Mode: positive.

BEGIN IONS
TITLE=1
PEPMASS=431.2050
107.0855 12 C8H11+
325.1800 9 C21H25O3+ (C3H6O4 lost)
367.1904 15 C23H27O4+ (CH2O2 + H2O lost)
385.2029 13
387.1739 10
395.1857 9 C24H27O5+ (2 H2O lost)
399.1389 10
413.1545 11
413.1992 23
431.2081 100 precursor
END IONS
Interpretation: C24H31O7+; most likely C24H30O7 as [M+H]+. No structure assigned. RT = 7.4 min

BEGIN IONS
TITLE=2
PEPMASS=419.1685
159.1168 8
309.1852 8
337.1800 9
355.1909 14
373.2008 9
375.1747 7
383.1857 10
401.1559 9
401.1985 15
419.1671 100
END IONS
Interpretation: Low-mass fragments fit 159.1168 C12H15+. RT = 7.4 min

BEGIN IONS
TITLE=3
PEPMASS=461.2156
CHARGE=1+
105.0700 10 C8H9+
107.0856 11 C8H11+
119.0855 10 C9H11+
133.1012 11 C10H13+
379.1894 10 C24H27O4+ (CH6O4 lost)
397.1995 17 C24H29O5+ (CH2O2 + H2O lost)
399.2146 10
425.1933 14
443.2091 26
461.2179 100 precursor
END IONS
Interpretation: C25H33O8+; most likely C25H32O8 as [M+H]+. No structure assigned. This scan alone may not settle the call. RT = 7.4 min

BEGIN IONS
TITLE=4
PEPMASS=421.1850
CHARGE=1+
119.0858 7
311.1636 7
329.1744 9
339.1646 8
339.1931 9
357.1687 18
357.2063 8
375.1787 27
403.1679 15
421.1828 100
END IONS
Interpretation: Neutral losses: CH2O2 to 375.1787, CH2O2 + H2O to 357.1687. Low-mass fragments fit 119.0858 C9H11+. RT = 7.5 min

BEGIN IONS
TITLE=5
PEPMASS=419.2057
133.1009 15 C10H13+
309.1854 17 C21H25O2+ (C2H6O5 lost)
337.1793 24 C22H25O3+ (CH6O4 lost)
355.1910 34 C22H27O4+ (CH2O2 + H2O lost)
373.2037 22
383.1858 18 C23H27O5+ (2 H2O lost)
387.1391 19
401.1483 40
401.2007 45
419.2091 100 precursor
END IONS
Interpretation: Composition C23H31O7+; not identified further. RT = 7.5 min

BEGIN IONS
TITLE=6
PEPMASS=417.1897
145.1012 4 C11H13+
325.1796 5 C21H25O3+ (C2H4O4 lost)
353.1748 8 C22H25O4+ (CH2O2 + H2O lost)
353.2121 4
355.1883 5
371.1837 5 C22H27O5+ (CH2O2 lost)
373.2002 6 C22H29O5+ (CO2 lost)
381.2079 4
399.1777 12
417.1888 100 precursor
END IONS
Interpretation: Composition C23H29O7+; not identified further. This scan alone may not settle the call. RT = 7.5 min

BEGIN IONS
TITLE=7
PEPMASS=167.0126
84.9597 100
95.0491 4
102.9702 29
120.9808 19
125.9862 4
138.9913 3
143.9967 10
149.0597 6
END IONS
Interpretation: Reads as inorganic or metal-containing ion. RT = 7.5 min

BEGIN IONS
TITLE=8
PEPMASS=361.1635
255.1379 7 C17H19O2+ (C3H6O4 lost)
269.1538 9 C18H21O2+ (C2H4O4 lost)
279.1383 5 C19H19O2+ (CH6O4 lost)
297.1487 13 C19H21O3+ (CH2O2 + H2O lost)
297.1848 5
315.1590 15 C19H23O4+ (CH2O2 lost)
315.1958 6
343.1533 12 C20H23O5+ (H2O lost)
343.1909 7
361.1626 100 precursor
END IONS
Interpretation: C20H25O6+; most likely C20H24O6 as [M+H]+. No structure assigned. RT = 7.5 min

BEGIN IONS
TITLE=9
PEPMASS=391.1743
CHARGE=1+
149.0234 100 C8H5O3+
167.0340 10 C8H7O4+
299.1635 6 C19H23O3+ (C2H4O4 lost)
327.1959 9
345.1684 6 C20H25O5+ (CH2O2 lost)
345.2065 7
355.1915 5
373.1634 11 C21H25O6+ (H2O lost)
373.2022 7
391.1728 81 precursor
END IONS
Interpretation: C21H27O7+; most likely C21H26O7 as [M+H]+. No structure assigned. RT = 7.6 min

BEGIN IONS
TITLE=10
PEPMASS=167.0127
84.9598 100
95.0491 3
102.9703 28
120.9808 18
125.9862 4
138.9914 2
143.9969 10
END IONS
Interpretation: Reads as inorganic or metal-containing ion. RT = 7.6 min

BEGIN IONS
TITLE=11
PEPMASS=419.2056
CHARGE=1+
107.0856 9 C8H11+
337.1793 12 C22H25O3+ (CH6O4 lost)
355.1900 21 C22H27O4+ (CH2O2 + H2O lost)
369.1291 11
373.2026 16
375.1749 9
383.1852 12 C23H27O5+ (2 H2O lost)
401.1557 11
401.1987 25
419.2070 100 precursor
END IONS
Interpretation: Tentative composition C23H31O7+. RT = 7.6 min

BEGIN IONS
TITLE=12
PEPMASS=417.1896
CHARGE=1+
121.1012 4 C9H13+
325.1806 4 C21H25O3+ (C2H4O4 lost)
353.1748 7 C22H25O4+ (CH2O2 + H2O lost)
355.1888 5
371.1846 7 C22H27O5+ (CH2O2 lost)
373.1986 4
385.1658 5 C22H25O6+ (CH4O lost)
399.1765 14
399.2188 5
417.1888 100 precursor
END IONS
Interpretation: Tentative composition C23H29O7+. RT = 7.6 min

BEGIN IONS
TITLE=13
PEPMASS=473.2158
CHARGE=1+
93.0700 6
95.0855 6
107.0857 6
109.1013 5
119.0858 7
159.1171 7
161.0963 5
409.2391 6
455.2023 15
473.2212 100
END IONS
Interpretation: Tentative formulas, best first: C24H34NaO8+, score 0.08. Low-mass fragments fit 159.1171 C12H15+, 119.0858 C9H11+, 109.1013 C8H13+, 107.0857 C8H11+, 95.0855 C7H11+, 93.0700 C7H9+. RT = 7.6 min

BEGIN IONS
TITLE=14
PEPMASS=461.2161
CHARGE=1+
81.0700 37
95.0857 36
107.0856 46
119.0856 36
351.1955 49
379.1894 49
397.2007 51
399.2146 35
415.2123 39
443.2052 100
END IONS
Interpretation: Tentative formulas, best first: C25H33O8+, score 0.85. Top candidate: [M+H]+ of C25H32O8. Under C25H33O8+: fragment formulas: 443.2052 C25H31O7+, 415.2123 C24H31O6+, 397.2007 C24H29O5+, 379.1894 C24H27O4+, 351.1955 C23H27O3+, 119.0856 C9H11+, 107.0856 C8H11+, 95.0857 C7H11+, 81.0700 C6H9+. Neutral losses: H2O to 443.2052, CH2O2 + H2O to 397.2007. RT = 7.6 min

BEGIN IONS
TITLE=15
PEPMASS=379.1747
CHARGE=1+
269.1543 16 C18H21O2+ (C2H6O5 lost)
287.1640 16 C18H23O3+ (C2H4O4 lost)
297.1851 20
315.1588 21 C19H23O4+ (CH2O2 + H2O lost)
315.1957 21
333.1700 24 C19H25O5+ (CH2O2 lost)
343.1564 20
343.1872 19
361.1640 34 C20H25O6+ (H2O lost)
379.1730 100 precursor
END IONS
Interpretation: Composition C20H27O7+; not identified further. This scan alone may not settle the call. RT = 7.6 min.
Possible structures for C20H26O7 [M+H]+ (probability): Chaparrinone, CC1=CC(=O)C(O)C2(C)C1CC1OC(=O)CC3C(C)C(O)C4(O)OCC13C42, p=0.07; COC1=C(CO)C2CC(=O)OC3CC4CCC(O)C(=O)C4(C)C(C1=O)C32C, p=0.03; none of these, p=0.90

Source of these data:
Source given for the study: environmental samples
MS platform: Q Exactive
Preparation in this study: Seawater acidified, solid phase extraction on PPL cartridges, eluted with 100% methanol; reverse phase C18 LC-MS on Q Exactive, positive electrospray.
Extract: solid phase extraction (PPL), methanol
Method: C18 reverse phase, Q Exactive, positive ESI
Setting: oxycline
Material: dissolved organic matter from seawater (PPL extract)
Study: Lab ETNP 2017 and 2018
